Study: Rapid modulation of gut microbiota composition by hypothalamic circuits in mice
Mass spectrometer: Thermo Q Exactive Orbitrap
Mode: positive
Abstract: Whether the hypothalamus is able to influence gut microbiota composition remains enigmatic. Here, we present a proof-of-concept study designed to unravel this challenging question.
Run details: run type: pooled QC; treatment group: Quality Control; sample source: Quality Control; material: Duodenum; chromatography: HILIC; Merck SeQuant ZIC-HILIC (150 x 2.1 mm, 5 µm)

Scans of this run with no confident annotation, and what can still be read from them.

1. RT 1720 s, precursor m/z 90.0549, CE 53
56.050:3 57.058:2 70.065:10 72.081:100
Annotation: The ion is C3H8NO2+. Much of the strong signal is not assigned to this ion. The spectrum may be mixed.

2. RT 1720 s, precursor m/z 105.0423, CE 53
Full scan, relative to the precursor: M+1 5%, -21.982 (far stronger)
52.783:10 64.016:100[C2H3NNa+ (C2H3N lost)] 100.911:15
Annotation: The ion is C4H6N2Na+. Another ion of the same compound would help confirm this.

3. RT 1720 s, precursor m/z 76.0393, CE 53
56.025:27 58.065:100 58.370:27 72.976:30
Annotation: Ion formula probably C2H6NO2+. Much of the strong signal is not assigned to this ion.
